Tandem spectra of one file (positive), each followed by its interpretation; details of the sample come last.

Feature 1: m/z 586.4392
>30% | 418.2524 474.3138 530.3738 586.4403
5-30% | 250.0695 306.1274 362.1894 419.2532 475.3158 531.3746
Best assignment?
C36H61NO3P+; most likely C36H60NO3P as [M+H]+. No structure assigned. Retention time: 9.3 min.

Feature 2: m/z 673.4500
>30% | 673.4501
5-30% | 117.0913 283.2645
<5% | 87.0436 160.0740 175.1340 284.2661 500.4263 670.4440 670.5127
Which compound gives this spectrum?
Fragments with one fitting formula: 117.0913 C6H13O2+, 87.0436 C4H7O2+. No formula scored well. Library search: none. Retention time: 7.3 min.

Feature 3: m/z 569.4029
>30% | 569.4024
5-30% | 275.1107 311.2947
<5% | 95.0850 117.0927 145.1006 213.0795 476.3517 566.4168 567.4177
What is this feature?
Fragments with one fitting formula: 145.1006 C11H13+, 95.0850 C7H11+. No formula scored well. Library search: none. Retention time: 8.1 min.

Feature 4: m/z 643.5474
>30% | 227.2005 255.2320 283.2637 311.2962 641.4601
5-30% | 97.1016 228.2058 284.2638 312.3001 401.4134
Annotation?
Fragments with one fitting formula: 97.1016 C7H13+. No formula scored well. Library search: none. Retention time: 8.7 min.

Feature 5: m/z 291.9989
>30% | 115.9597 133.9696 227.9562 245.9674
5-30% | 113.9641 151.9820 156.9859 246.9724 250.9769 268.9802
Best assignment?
Reads as inorganic or metal-containing ion. Estimated probability 0.80. Retention time: 12.6 min.

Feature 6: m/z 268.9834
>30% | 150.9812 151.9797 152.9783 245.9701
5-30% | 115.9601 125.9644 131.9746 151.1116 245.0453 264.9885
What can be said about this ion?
No formula scored well. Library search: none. Retention time: 12.7 min.

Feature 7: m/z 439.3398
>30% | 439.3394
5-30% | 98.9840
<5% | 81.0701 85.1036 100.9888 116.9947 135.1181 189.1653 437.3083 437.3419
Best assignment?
Fragments with one fitting formula: 81.0701 C6H9+. No formula scored well. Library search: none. Retention time: 7.7 min.

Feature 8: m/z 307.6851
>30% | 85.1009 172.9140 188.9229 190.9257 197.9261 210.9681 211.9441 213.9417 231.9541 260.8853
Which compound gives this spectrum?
Reads as inorganic or metal-containing ion. Estimated probability 0.65. Retention time: 10.1 min.

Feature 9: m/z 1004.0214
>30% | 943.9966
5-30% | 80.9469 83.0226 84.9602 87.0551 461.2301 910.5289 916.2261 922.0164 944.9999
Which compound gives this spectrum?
Mass differences fit C2H4O2 to 943.9966. Fragments with one fitting formula: 87.0551 C3H7N2O+. No formula scored well. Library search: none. Retention time: 11.0 min.

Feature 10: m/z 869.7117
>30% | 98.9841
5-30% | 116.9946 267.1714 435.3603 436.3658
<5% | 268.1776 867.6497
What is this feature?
Ion formula probably C48H103O8P2+. Another ion of the same compound would help confirm this. Estimated probability 0.73. Retention time: 11.8 min.
Peak assignments: 435.3603 C24H52O4P+; 267.1714 C12H28O4P+; 98.9841 H4O4P+

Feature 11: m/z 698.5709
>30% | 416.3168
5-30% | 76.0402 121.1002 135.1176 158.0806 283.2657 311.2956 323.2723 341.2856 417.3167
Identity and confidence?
Tentatively CCCCCCCCC=CCCCCCCCC(=O)OC1CCC2(C)C(CCC3C2CCC2(C)C(C(C)CCC(=O)NCC(=O)O)CCC32)C1 or a related isomer (C44H75NO5, [M+H]+). A better scan would help confirm this. Estimated probability 0.55. Retention time: 10.0 min.
Structure candidates for C44H75NO5 [M+H]+, most likely first: CCCCCCCCC=CCCCCCCCC(=O)OC1CCC2(C)C(CCC3C2CCC2(C)C(C(C)CCC(=O)NCC(=O)O)CCC32)C1 (0.55); none of these (0.45)
Peak assignments: 416.3168 C26H42NO3+; 323.2723 C24H35+; 311.2956 C20H39O2+; 158.0806 C7H12NO3+; 135.1176 C10H15+; 76.0402 C2H6NO2+

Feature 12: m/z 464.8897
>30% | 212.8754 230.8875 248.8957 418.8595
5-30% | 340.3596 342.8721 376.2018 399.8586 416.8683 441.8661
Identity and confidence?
Reads as inorganic or metal-containing ion. Estimated probability 0.65. Retention time: 12.7 min.

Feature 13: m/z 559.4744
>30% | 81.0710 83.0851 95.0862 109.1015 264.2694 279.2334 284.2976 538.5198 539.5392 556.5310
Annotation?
Fragments with one fitting formula: 109.1015 C8H13+, 83.0851 C6H11+. No formula scored well. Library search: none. Retention time: 9.1 min.

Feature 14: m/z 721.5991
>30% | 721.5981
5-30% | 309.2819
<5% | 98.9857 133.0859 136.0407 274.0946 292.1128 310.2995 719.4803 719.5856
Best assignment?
Fragments with one fitting formula: 133.0859 C6H13O3+. Often a marker: 133.0859 (polyethylene glycol unit); isomers are possible. No formula scored well. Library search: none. Retention time: 11.9 min.

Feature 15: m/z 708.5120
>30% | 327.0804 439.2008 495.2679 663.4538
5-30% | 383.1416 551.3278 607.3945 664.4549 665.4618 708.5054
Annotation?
Mass differences fit C2H7N to 663.4538. No formula scored well. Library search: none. Retention time: 9.8 min.

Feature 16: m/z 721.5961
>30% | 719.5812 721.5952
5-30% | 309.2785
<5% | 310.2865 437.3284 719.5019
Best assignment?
Ion formula C42H82NaO7+; adduct and structure open. Another ion of the same compound would help confirm this. Retention time: 10.0 min.

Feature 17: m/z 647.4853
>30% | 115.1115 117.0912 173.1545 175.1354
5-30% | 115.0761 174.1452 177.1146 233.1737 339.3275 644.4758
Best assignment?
Fragments with one fitting formula: 117.0912 C6H13O2+, 115.1115 C7H15O+. No formula scored well. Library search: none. Retention time: 8.4 min.

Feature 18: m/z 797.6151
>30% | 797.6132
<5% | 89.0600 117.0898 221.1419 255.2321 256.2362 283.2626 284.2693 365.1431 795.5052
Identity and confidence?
Fragments with one fitting formula: 89.0600 C4H9O2+. Often a marker: 89.0600 (polyethylene glycol unit); isomers are possible. No formula scored well. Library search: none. Retention time: 11.9 min.

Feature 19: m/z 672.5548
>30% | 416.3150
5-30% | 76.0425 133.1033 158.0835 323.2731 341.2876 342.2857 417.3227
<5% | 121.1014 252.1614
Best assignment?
C42H74NO5+; most likely C42H73NO5 as [M+H]+. No structure assigned. A better scan would help confirm this. Estimated probability 0.79. Retention time: 11.9 min.
Structure candidates for C42H73NO5 [M+H]+, most likely first: CCCCCCCCCCCCCCCC(=O)OC1CCC2(C)C(CCC3C2CCC2(C)C(C(C)CCC(=O)NCC(=O)O)CCC32)C1 (0.31); none of these (0.69)
Peak assignments: 417.3227 C26H43NO3+•; 416.3150 C26H42NO3+; 323.2731 C24H35+; 121.1014 C9H13+

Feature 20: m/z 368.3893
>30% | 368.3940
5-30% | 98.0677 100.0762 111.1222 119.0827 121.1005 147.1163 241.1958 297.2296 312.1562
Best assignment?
Fragments with one fitting formula: 147.1163 C11H15+, 100.0762 C5H10NO+. No formula scored well. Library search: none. Retention time: 9.2 min.

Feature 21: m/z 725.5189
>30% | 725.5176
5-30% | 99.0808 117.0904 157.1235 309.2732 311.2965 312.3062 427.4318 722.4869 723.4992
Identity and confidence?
Fragments with one fitting formula: 99.0808 C6H11O+. No formula scored well. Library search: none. Retention time: 8.4 min.

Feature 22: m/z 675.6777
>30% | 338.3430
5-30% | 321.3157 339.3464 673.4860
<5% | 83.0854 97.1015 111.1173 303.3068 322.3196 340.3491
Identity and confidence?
Ion formula C44H87N2O2+; adduct and structure open. Retention time: 7.9 min.

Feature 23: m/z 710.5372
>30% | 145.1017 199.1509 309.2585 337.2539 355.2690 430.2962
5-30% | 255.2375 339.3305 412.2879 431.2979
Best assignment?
C44H72NO6+; most likely C44H71NO6 as [M+H]+. No structure assigned. Estimated probability 0.89. Retention time: 8.5 min.
Structure candidates for C44H71NO6 [M+H]+, most likely first: CCCCCC=CCC=CCCCCCCCC(=O)OC1CCC2(C)C(CCC3C2CC(=O)C2(C)C(C(C)CCC(=O)NCC(=O)O)CCC32)C1 (in silico) (0.20); none of these (0.80)
Peak assignments: 430.2962 C26H40NO4+; 309.2585 C23H33+; 145.1017 C11H13+

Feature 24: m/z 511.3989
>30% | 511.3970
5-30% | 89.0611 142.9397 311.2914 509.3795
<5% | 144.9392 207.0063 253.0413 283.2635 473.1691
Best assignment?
No formula scored well. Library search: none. Retention time: 8.4 min.

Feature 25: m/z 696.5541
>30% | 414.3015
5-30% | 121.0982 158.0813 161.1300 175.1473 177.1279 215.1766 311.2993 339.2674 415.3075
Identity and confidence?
Ion formula probably C44H74NO5+. Estimated probability 0.81. Retention time: 9.2 min.
Peak assignments: 414.3015 C26H40NO3+; 339.2674 C24H35O+; 177.1279 C12H17O+; 175.1473 C13H19+; 158.0813 C7H12NO3+

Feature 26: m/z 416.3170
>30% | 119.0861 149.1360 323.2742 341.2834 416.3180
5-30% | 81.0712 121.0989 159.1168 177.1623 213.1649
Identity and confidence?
Ion formula C26H42NO3+; adduct and structure open. Retention time: 11.8 min.

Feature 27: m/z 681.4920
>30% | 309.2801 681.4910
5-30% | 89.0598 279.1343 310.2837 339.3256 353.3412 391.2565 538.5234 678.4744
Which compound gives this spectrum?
Fragments with one fitting formula: 89.0598 C4H9O2+. No formula scored well. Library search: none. Retention time: 8.5 min.

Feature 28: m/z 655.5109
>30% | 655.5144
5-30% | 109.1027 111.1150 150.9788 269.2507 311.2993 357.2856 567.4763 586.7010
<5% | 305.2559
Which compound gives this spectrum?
No formula scored well. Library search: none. Retention time: 9.4 min.

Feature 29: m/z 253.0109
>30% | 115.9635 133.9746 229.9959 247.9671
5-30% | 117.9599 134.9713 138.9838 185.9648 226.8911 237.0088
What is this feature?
Reads as inorganic or metal-containing ion. Estimated probability 0.65. Retention time: 10.2 min.

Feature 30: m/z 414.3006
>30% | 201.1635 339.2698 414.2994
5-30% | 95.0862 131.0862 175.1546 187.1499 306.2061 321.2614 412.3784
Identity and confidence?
Ion formula C26H40NO3+; adduct and structure open. May be an in-source fragment. Retention time: 9.2 min.

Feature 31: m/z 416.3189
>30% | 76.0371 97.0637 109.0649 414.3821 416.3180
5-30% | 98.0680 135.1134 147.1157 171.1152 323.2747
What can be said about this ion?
Fragments with one fitting formula: 135.1134 C5H15N2O2+, 109.0649 C7H9O+. No formula scored well. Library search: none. Retention time: 9.5 min.

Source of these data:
Sample origin: Homo sapiens
Mass spectrometer: maXis
Preparation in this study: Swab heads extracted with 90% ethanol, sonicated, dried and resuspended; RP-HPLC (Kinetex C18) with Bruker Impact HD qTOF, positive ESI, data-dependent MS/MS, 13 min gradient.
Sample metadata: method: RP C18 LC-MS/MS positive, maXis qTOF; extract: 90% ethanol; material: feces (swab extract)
Data set: AMG 500 antibiotics 09222016
Repository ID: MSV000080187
